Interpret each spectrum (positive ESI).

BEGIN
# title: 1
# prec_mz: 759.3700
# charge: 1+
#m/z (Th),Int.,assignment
86.0966,0.53,C5H12N+
104.0528,0.78,C4H10NS+
129.1020,0.12,C6H13N2O+
133.0607,0.38,C4H9N2O3+
153.1020,0.17,C8H13N2O+
181.0974,0.22,
199.1075,0.18,
201.1059,0.20,
209.0920,0.28,
217.1372,0.61,C10H21N2OS+
229.0998,0.20,
302.1541,0.12,
340.1329,1.00,
425.2227,0.35,C20H33N4O4S+
453.2168,0.16,
510.2383,0.48,
627.3162,0.17,C28H47N6O8S+ loss of C4H8N2O3
759.3643,0.11,precursor
END
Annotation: Best ion formula, uncertain: C32H55N8O11S+. RT = 134 s.
Structure candidates for C32H54N8O11S [M+H]+, most likely first: CSCCC(NC(=O)C1CCCN1C(=O)C(N)CCC(=O)O)C(=O)NC(CC(C)C)C(=O)NCC(=O)NC(C(=O)NC(CC(N)=O)C(=O)O)C(C)C (in silico): 0.16; none of these: 0.84

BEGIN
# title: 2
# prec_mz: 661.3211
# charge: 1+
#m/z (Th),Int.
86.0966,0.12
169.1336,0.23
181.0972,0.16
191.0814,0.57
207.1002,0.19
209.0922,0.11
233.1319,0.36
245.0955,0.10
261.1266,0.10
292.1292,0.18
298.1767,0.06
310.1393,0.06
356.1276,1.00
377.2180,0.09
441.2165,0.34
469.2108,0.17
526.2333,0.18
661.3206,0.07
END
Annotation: Low-mass fragments fit 169.1336 C9H17N2O+, 86.0966 C5H12N+. Candidate ion formulas, none certain: C29H50N4O11P+ (score 0.12, explains 100%). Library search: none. RT = 134 s

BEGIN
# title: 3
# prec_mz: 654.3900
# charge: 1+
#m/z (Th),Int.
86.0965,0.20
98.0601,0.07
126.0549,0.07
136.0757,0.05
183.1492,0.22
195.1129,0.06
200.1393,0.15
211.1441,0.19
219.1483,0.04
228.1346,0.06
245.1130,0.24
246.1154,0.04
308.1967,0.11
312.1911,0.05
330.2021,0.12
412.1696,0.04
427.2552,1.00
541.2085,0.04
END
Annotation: Low-mass fragments fit 126.0549 C6H8NO2+, 98.0601 C5H8NO+, 86.0965 C5H12N+. Often a marker: 86.0965 (leucine or isoleucine immonium); isomers are possible. No confident formula. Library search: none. RT = 138 s

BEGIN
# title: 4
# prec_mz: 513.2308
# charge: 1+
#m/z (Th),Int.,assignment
110.0711,0.01,
138.0524,0.06,C5H9NNaO2+
170.0424,0.02,C5H9NNaO4+
180.0266,0.10,C6H7NNaO4+
188.0681,0.14,C9H11NNaO2+
234.0736,0.06,C10H13NNaO4+
249.0839,0.01,
251.0994,0.05,
269.1107,0.28,C10H18N2NaO5+
277.0788,0.01,
285.1207,0.42,C14H18N2NaO3+
350.2079,0.01,
366.1635,0.31,C15H25N3NaO6+ loss of C9H9NO
513.2310,1.00,precursor
END
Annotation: Best ion formula, uncertain: C24H34N4NaO7+. RT = 139 s.
Structure candidates for C24H34N4O7 [M+Na]+, most likely first: CC(C)C(N)C(=O)NC(CCC(=O)O)C(=O)N1CCCC1C(=O)NC(Cc1ccccc1)C(=O)O (in silico): 0.20; none of these: 0.80

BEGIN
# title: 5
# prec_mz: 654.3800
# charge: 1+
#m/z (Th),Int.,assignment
86.0966,0.19,C5H12N+
98.0601,0.06,C5H8NO+
126.0549,0.08,C6H8NO2+
183.1492,0.21,C10H19N2O+
195.1125,0.07,C10H15N2O2+
200.1392,0.13,C9H18N3O2+
211.1440,0.17,C11H19N2O2+
215.1399,0.03,
228.1341,0.05,C10H18N3O3+
233.1496,0.03,
245.1133,0.09,C10H17N2O5+
308.1970,0.08,C16H26N3O3+
312.1909,0.06,C15H26N3O4+
325.1879,0.04,C15H25N4O4+
330.2024,0.13,C15H28N3O5+
409.2442,0.03,
427.2552,1.00,C20H35N4O6+
541.2114,0.04,
END
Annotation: Tentatively CCC(C)C(NC(=O)C(N)CC(N)=O)C(=O)N1CCCC1C(=O)N1CCCC1C(=O)NC(CC(C)C)C(=O)NC(C(=O)O)C(C)O or a related isomer (C30H51N7O9, [M+H]+). Class: Polypeptides. RT = 140 s.
Structure candidates for C30H51N7O9 [M+H]+, most likely first: CCC(C)C(NC(=O)C(N)CC(N)=O)C(=O)N1CCCC1C(=O)N1CCCC1C(=O)NC(CC(C)C)C(=O)NC(C(=O)O)C(C)O: 0.50; CC(C)CC(NC(=O)C1CCCN1C(=O)C1CCCN1C(=O)C(CC(C)C)NC(=O)C(N)CC(N)=O)C(=O)NC(C(=O)O)C(C)O: 0.06; CCC(C)C(NC(=O)C1CCCN1C(=O)C1CCCN1C(=O)C(NC(=O)C(N)CC(N)=O)C(C)CC)C(=O)NC(C(=O)O)C(C)O (in silico): 0.03; none of these: 0.41

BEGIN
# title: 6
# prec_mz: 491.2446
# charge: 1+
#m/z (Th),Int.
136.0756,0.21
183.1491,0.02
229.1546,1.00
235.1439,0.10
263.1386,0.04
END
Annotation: Low-mass fragments fit 136.0756 C8H10NO+. Often a marker: 136.0756 (tyrosine immonium); isomers are possible. Candidate ion formulas, none certain: C18H39N2O13+ (score 0.15, explains 100%). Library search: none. RT = 142 s

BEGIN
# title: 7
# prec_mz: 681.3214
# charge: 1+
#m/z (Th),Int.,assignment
211.1060,0.01,
285.1211,0.02,C14H18N2NaO3+
308.1574,0.04,
382.1760,0.02,C21H24N3O4+
409.2210,0.18,
437.2157,0.02,
453.2120,0.01,
455.2261,0.11,
490.2773,0.01,
506.2749,0.01,
511.2140,0.02,
534.2720,0.01,
552.2792,0.27,C27H39N5NaO6+ loss of C5H7NO3
635.3186,0.01,C31H44N6NaO7+ loss of CH2O2
637.3259,0.01,
663.3117,0.02,C32H44N6NaO8+ loss of H2O
681.3220,1.00,precursor
END
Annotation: Tentatively CC(NC(=O)C(N)C(C)C)C(=O)N1CCCC1C(=O)NC(Cc1ccccc1)C(=O)N1CCCC1C(=O)NC(CCC(=O)O)C(=O)O or a related isomer (C32H46N6O9, [M+Na]+). RT = 142 s.
Structure candidates for C32H46N6O9 [M+Na]+, most likely first: CC(NC(=O)C(N)C(C)C)C(=O)N1CCCC1C(=O)NC(Cc1ccccc1)C(=O)N1CCCC1C(=O)NC(CCC(=O)O)C(=O)O: 0.35; none of these: 0.65

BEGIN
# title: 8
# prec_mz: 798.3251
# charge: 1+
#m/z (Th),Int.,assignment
138.0527,0.02,
214.0475,0.02,
275.0993,0.13,
290.1469,0.12,
354.1439,0.02,
362.1322,0.19,C15H21N3NaO6+
370.1379,0.01,
372.1528,0.18,C17H23N3NaO5+
388.1491,0.02,
397.1859,0.12,
433.1701,0.02,
441.1754,0.07,
459.1847,0.37,
614.2460,0.02,
711.2968,0.08,
736.3242,0.02,
780.3167,0.05,C35H47N7NaO12+ loss of H2O
798.3295,1.00,precursor
END
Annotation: Best ion formula, uncertain: C35H49N7NaO13+. This ion alone may not settle the call. RT = 143 s

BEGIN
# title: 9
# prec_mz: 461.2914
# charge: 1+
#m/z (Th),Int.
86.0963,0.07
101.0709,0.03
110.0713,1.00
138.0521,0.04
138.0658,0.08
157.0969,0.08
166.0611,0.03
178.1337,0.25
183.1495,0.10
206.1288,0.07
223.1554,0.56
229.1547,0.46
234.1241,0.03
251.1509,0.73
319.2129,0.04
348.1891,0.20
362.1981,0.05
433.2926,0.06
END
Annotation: Low-mass fragments fit 157.0969 C7H13N2O2+, 138.0658 C6H8N3O+, 110.0713 C5H8N3+, 86.0963 C5H12N+. Often a marker: 110.0713 (histidine immonium); isomers are possible. No confident formula. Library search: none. RT = 145 s

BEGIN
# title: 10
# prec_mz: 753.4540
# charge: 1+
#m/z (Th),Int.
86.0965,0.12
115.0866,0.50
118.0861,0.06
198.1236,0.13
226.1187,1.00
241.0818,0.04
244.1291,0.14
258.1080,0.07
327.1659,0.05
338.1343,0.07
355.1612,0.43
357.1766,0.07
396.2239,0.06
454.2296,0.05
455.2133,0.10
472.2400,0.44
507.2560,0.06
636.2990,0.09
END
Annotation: Low-mass fragments fit 118.0861 C5H12NO2+, 115.0866 C5H11N2O+, 86.0965 C5H12N+. No confident formula. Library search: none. RT = 145 s

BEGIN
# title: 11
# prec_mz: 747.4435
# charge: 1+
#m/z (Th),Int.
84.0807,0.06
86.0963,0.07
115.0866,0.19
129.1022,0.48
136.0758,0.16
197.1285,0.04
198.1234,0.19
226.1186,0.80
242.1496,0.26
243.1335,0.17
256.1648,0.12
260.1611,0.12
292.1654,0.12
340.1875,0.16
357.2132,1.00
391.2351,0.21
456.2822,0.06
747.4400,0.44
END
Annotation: Low-mass fragments fit 136.0758 C8H10NO+, 129.1022 C6H13N2O+, 115.0866 C5H11N2O+, 86.0963 C5H12N+, 84.0807 C5H10N+. Often a marker: 136.0758 (tyrosine immonium); isomers are possible. No confident formula. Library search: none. RT = 146 s

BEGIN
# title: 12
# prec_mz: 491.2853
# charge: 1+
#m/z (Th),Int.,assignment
86.0965,0.10,C5H12N+
116.0706,0.08,C5H10NO2+
120.0808,0.15,C8H10N+
136.0757,0.28,C8H10NO+
183.1126,0.07,C9H15N2O2+
183.1491,0.03,
199.1077,0.15,C9H15N2O3+
217.1339,0.15,C13H17N2O+
227.1027,0.17,C10H15N2O4+
229.1206,0.14,C13H15N3O+•
229.1546,1.00,C11H21N2O3+
235.1441,0.17,C13H19N2O2+
245.1298,0.13,
249.1599,0.07,C14H21N2O2+
263.1388,0.13,C14H19N2O3+
277.1541,0.07,C15H21N2O3+
344.1817,0.20,C15H26N3O6+ loss of C10H13N
374.1703,0.07,C19H24N3O5+ loss of C6H15NO
END
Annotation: Best ion formula, uncertain: C25H39N4O6+. RT = 146 s

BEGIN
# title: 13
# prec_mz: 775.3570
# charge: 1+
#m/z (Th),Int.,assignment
86.0965,0.02,C5H12N+
110.0714,0.01,C5H8N3+
139.8959,0.01,
419.1904,0.08,
501.2457,0.07,
502.2295,0.04,
529.2402,0.02,
547.2479,0.11,
630.2845,0.05,C27H41N7NaO9+ loss of C6H11NO3
676.2921,0.28,
687.6570,0.01,
775.3583,1.00,precursor
END
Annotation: Best ion formula, uncertain: C33H52N8NaO12+. This ion alone may not settle the call. RT = 147 s

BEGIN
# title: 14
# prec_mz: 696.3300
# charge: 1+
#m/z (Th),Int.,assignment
84.0446,0.01,
120.0805,0.01,
382.1742,0.03,
419.1797,0.01,
448.1787,0.01,
450.1957,0.05,
464.2284,0.09,
465.2137,0.01,
492.2241,0.04,
506.2104,0.01,
510.2321,0.14,
547.2481,0.01,
549.2664,0.01,
551.2610,0.05,
579.2518,0.02,
597.2645,0.33,C27H38N6NaO8+ loss of C5H9NO
678.3184,0.01,
696.3331,1.00,precursor
END
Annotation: Tentatively CC(C)C(NC(=O)C(CO)NC(=O)C(CCC(N)=O)NC(=O)C1CCCN1C(=O)C1CCCN1C(=O)C(N)Cc1ccccc1)C(=O)O or a related isomer (C32H47N7O9, [M+Na]+). RT = 147 s.
Structure candidates for C32H47N7O9 [M+Na]+, most likely first: CC(C)C(NC(=O)C(CO)NC(=O)C(CCC(N)=O)NC(=O)C1CCCN1C(=O)C1CCCN1C(=O)C(N)Cc1ccccc1)C(=O)O: 0.64; none of these: 0.36

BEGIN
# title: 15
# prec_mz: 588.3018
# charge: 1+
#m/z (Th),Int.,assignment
102.0550,0.02,
120.0807,0.19,C8H10N+
166.0863,0.45,C9H12NO2+
169.1335,1.00,C9H17N2O+
181.0970,0.16,C9H13N2O2+
183.1491,0.03,
197.1283,0.62,C10H17N2O2+
209.0921,0.16,C10H13N2O3+
211.1439,0.03,
229.1183,0.03,
263.1386,0.79,C14H19N2O3+
298.1758,0.03,
308.1597,0.03,
326.1708,0.50,C15H24N3O5+
374.1706,0.08,C19H24N3O5+
392.1813,0.07,C19H26N3O6+ loss of C10H16N2O2
423.2228,0.02,
588.3018,0.19,precursor
END
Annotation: [M+H]+ of C29H41N5O8; probably CC(C)C(NC(=O)C1CCCN1)C(=O)NC(CCC(=O)O)C(=O)N1CCCC1C(=O)NC(Cc1ccccc1)C(=O)O or a near isomer. RT = 148 s.
Structure candidates for C29H41N5O8 [M+H]+, most likely first: CC(C)C(NC(=O)C1CCCN1)C(=O)NC(CCC(=O)O)C(=O)N1CCCC1C(=O)NC(Cc1ccccc1)C(=O)O: 0.79; none of these: 0.21

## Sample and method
Source: Bacillus subtilis
Mass spectrometer: Q Exactive
Study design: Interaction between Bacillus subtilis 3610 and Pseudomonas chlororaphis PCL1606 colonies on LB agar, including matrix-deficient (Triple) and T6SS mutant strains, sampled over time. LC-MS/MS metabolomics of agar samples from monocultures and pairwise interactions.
Time: 24 h
Genotype: wild type
Medium: LB agar
Title: Pseud Bac timecourse 2
Repository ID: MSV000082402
